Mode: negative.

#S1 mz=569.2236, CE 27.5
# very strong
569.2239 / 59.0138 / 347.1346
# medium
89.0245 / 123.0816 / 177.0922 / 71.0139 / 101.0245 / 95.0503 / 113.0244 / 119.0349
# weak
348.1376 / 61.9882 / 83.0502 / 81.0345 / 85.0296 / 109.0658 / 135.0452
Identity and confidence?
Tentative composition C27H37O13-.
Peaks:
- 569.2239 = C27H37O13- (precursor)
- 347.1346 = C15H23O9-
- 177.0922 = C11H13O2-
- 123.0816 = C8H11O-
- 119.0349 = C4H7O4-
- 113.0244 = C5H5O3-
- 101.0245 = C4H5O3-
- 95.0503 = C6H7O-
- 89.0245 = C3H5O3-
- 83.0502 = C5H7O-
- 81.0345 = C5H5O-
- 71.0139 = C3H3O2-
- 59.0138 = C2H3O2-

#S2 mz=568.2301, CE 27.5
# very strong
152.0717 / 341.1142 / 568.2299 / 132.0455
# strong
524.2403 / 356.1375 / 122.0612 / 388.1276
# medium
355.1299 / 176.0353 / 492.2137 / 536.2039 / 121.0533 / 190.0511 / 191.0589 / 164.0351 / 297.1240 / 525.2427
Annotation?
Mass differences fit CH4O to 536.2039, CO2 to 524.2403. Small ions: 152.0717 C8H10NO2-, 132.0455 C8H6NO-, 122.0612 C7H8NO-. Candidate ion formulas, none certain: C29H34N3O9- (score 0.46, explains 89%).

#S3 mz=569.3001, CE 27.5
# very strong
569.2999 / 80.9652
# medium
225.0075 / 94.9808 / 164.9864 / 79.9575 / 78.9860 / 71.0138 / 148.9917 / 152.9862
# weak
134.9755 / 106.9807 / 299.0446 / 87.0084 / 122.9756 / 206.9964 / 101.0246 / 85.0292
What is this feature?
A weak lead: SQMG 17:0, C26H50O11S, [M-H]-.
Peaks:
- 569.2999 = C26H49O11S- (precursor)
- 299.0446 = C9H15O9S-
- 225.0075 = C6H9O7S-
- 164.9864 = C4H5O5S-
- 152.9862 = C3H5O5S-
- 148.9917 = C4H5O4S-
- 134.9755 = C3H3O4S-
- 122.9756 = C2H3O4S-
- 106.9807 = C2H3O3S-
- 94.9808 = CH3O3S-
- 87.0084 = C3H3O3-
- 80.9652 = HO3S-
- 78.9860 = CH3O2S-
- 71.0138 = C3H3O2-

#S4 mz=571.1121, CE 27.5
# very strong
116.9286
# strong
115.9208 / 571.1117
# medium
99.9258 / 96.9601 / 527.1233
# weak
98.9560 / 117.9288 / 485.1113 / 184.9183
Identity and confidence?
Likely inorganic or metal-containing ion.

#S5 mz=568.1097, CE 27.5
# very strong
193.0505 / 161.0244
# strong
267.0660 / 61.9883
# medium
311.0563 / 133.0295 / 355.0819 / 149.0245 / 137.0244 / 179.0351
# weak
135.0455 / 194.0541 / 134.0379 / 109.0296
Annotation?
Small ions: 149.0245 C8H5O3-, 137.0244 C7H5O3-.

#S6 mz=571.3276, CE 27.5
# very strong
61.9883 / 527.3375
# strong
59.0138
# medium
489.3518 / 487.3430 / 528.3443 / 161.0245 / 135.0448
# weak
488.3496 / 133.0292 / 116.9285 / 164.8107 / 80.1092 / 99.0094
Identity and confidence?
Tentative composition C33H47O8-.

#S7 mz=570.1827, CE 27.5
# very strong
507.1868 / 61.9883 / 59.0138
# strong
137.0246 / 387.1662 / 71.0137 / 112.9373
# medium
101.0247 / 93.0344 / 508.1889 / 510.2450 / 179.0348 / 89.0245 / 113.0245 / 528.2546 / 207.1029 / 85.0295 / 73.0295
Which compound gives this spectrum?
Tentative composition C25H32NO14-.
Peaks:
- 387.1662 = C18H27O9-
- 207.1029 = C12H15O3-
- 179.0348 = C9H7O4-
- 137.0246 = C7H5O3-
- 113.0245 = C5H5O3-
- 101.0247 = C4H5O3-
- 93.0344 = C6H5O-
- 89.0245 = C3H5O3-
- 85.0295 = C4H5O2-
- 73.0295 = C3H5O2-
- 71.0137 = C3H3O2-
- 59.0138 = C2H3O2-

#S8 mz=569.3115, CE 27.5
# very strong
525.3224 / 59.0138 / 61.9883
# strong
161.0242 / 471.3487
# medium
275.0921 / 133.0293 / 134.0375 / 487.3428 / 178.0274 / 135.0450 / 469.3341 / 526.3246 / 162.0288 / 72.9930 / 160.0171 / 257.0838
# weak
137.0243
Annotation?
Mass differences fit CO2 to 525.3224. Small ions: 72.9930 C2HO3-, 59.0138 C2H3O2-.

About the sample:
Organism listed for the study: Perilla frutescens
Mass spectrometer: Q Exactive
Dataset: Reference metabolome of Perilla frutescens, several tissues, redundant spectra removed
